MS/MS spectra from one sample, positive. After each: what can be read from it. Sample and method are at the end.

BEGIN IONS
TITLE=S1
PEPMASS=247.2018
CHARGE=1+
97.1013 6 C7H13+
107.0856 7 C8H11+
124.0871 7
125.0962 11 C8H13O+
135.0805 8 C9H11O+
142.1228 4
152.1071 5 C9H14NO+ (C3H13NO2 lost)
153.0912 8
170.1177 100 C9H16NO2+ (C3H11NO lost)
202.1439 31 C10H20NO3+ (C2H7N lost)
203.1278 10
END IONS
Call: Ion formula probably C12H27N2O3+. Estimated probability 0.63. Retention 338 s.

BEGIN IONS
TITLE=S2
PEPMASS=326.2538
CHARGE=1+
99.0804 4 C6H11O+
101.0961 3
115.0754 9 C6H11O2+
117.0910 100 C6H13O2+
152.1071 2
175.1330 31 C9H19O3+
193.1435 7 C9H21O4+
233.1750 7 C12H25O4+ (C3H11NO2 lost)
251.1854 3
290.1828 2
309.2274 49 C15H33O6+ (NH3 lost)
END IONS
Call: Tentatively PPG (5), CC(O)COC(C)COC(C)COC(C)COC(C)CO or a related isomer (C15H32O6, [M+NH4]+). Likely class: Organooxygen compounds. Estimated probability 0.56. Retention 337 s.
Chance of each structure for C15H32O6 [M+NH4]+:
- PPG (5), CC(O)COC(C)COC(C)COC(C)COC(C)CO: 33%
- OCCCOCCCOCCCOCCCOCCCO: 22%
- CC(O)COCC(C)OCC(C)OCC(C)OCC(C)O (in silico): 6%
- CC(O)COC(C)COCC(C)OCC(C)OCC(C)O: 4%
- CC(O)COCC(C)OC(C)COCC(C)OC(C)CO: 3%
- not listed: 32%

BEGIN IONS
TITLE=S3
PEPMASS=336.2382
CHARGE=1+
81.0699 2
83.0493 3
85.0650 5 C5H9O+
87.0440 2
91.0541 2
93.0700 3
95.0855 5 C7H11+
99.0441 4
101.0600 7 C5H9O2+
107.0855 3
109.1011 2
111.0442 17 C6H7O2+
119.0853 3
121.1011 4
129.0547 23 C6H9O3+
133.1008 2
137.0960 2
141.0913 6 C8H13O2+
147.0653 27 C6H11O4+
149.0968 5 C10H13O+
151.1112 4
155.0704 7 C8H11O3+
155.1064 3
159.1021 7 C8H15O3+
166.1224 2
167.1068 9 C10H15O2+
169.0856 3
169.1224 4 C10H17O2+
173.0811 100 C8H13O4+
181.1226 3
191.1059 3
201.1117 3
213.1112 3
227.1284 4
283.1547 7
301.1666 7
END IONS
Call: Likely formula C16H30O6 ([M+NH4]+, ion C16H34NO6+). Estimated probability 0.85. Retention 333 s.

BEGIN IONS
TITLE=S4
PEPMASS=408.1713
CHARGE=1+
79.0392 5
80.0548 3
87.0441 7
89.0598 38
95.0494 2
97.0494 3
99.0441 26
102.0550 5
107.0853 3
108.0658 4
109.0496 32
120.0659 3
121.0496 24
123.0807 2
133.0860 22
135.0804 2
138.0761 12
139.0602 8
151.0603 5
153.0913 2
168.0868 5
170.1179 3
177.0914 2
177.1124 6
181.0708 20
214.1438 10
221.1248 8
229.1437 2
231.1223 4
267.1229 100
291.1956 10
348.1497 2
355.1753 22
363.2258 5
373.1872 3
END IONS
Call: Small ions: 151.0603 C5H11O5+, 133.0860 C6H13O3+, 121.0496 C4H9O4+, 109.0496 C3H9O4+, 99.0441 C5H7O2+, 89.0598 C4H9O2+, 87.0441 C4H7O2+. No confident formula. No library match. Retention 328 s.

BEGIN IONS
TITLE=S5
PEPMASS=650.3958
87.0442 100 C4H7O2+
89.0598 39 C4H9O2+
103.0390 19 C4H7O3+
117.0546 30 C5H9O3+
127.0754 6 C7H11O2+
131.0703 6 C6H11O3+
133.0860 26 C6H13O3+
157.0861 2
161.0811 3
177.1122 6 C8H17O4+
219.1226 3
END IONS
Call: [M+NH4]+ of C28H56O15, probably CC(=O)OCCOCCOCCOCCOCCOCCOCCOCCOCCOCCOCCOCCOCCO. Likely class: Carboxylic acids and derivatives. Estimated probability 0.73. Retention 325 s.
Chance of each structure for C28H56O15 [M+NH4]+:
- CC(=O)OCCOCCOCCOCCOCCOCCOCCOCCOCCOCCOCCOCCOCCO: 73%
- not listed: 27%

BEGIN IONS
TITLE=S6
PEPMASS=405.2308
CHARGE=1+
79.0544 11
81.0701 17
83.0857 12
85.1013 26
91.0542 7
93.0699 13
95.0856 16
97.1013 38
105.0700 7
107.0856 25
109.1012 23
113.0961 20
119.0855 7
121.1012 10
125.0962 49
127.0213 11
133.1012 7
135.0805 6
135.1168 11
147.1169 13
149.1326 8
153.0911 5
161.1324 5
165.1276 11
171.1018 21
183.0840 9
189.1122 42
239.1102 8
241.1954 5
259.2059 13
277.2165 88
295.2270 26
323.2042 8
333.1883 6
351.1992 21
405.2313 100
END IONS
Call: Mass differences fit 3 H2O to 351.1992. Small ions: 171.1018 C9H15O3+, 165.1276 C11H17O+, 161.1324 C12H17+, 153.0911 C9H13O2+, 149.1326 C11H17+, 147.1169 C11H15+, 135.1168 C10H15+, 135.0805 C9H11O+, 133.1012 C10H13+, 125.0962 C8H13O+, 121.1012 C9H13+, 119.0855 C9H11+, 113.0961 C7H13O+, 109.1012 C8H13+, 107.0856 C8H11+, 105.0700 C8H9+, 97.1013 C7H13+, 95.0856 C7H11+, 93.0699 C7H9+, 91.0542 C7H7+, 85.1013 C6H13+, 83.0857 C6H11+, 81.0701 C6H9+, 79.0544 C6H7+. Tentative formulas, best first: C20H37O6S+ (score 0.40, explains 100%). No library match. Retention 340 s.

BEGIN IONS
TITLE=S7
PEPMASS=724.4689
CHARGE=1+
81.0700 5 C6H9+
87.0441 18 C4H7O2+
89.0598 100 C4H9O2+
99.0804 18 C6H11O+
113.0961 4
131.0703 5 C6H11O3+
133.0859 67 C6H13O3+
143.1067 4 C8H15O2+
175.0965 3
177.1122 14 C8H17O4+
221.1385 2
283.1752 2
707.4420 5 C32H67O16+ (NH3 lost)
END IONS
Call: Ion formula probably C32H70NO16+. Estimated probability 0.59. Retention 346 s.
Chance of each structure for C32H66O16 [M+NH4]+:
- OCCOCCOCCOCCOCCOCCOCCOCCCCOCCOCCOCCOCCOCCOCCOCCO (in silico): 11%
- CCOCCOCCOCCOCCOCCOCCOCCOCCOCCOCCOCCOCCOCCOCCOCCO: 4%
- not listed: 85%

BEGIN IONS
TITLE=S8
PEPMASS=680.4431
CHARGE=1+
81.0700 8 C6H9+
87.0441 16 C4H7O2+
89.0597 100 C4H9O2+
99.0804 18 C6H11O+
103.0753 2
113.0960 4 C7H13O+
131.0703 5 C6H11O3+
133.0858 80 C6H13O3+
143.1066 11 C8H15O2+
151.0965 3
175.0966 2
177.1121 17 C8H17O4+
187.1328 5 C10H19O3+
195.1227 3
221.1382 2
231.1590 5 C12H23O4+
239.1489 3
663.4161 4
END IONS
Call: Tentatively OCCOCCOCCOCCOCCOCCOCCCCOCCOCCOCCOCCOCCOCCOCCO or a related isomer (C30H62O15, [M+NH4]+). Likely class: Organooxygen compounds. Estimated probability 0.52. Retention 345 s.
Chance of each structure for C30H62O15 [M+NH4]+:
- CCOCCOCCOCCOCCOCCOCCOCCOCCOCCOCCOCCOCCOCCOCCO: 30%
- OCCOCCOCCOCCOCCOCCOCCCCOCCOCCOCCOCCOCCOCCOCCO: 17%
- not listed: 53%

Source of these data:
Source given for the study: environmental samples
Acquired on: Q Exactive
Preparation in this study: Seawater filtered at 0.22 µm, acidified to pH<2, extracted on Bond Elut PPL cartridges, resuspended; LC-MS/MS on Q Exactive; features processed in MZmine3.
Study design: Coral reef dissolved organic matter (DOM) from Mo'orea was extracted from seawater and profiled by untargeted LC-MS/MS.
Material: seawater DOM (PPL extract)
Setting: coral reef, Mo'orea
Method: Q Exactive LC-MS/MS, PPL extract
Dataset: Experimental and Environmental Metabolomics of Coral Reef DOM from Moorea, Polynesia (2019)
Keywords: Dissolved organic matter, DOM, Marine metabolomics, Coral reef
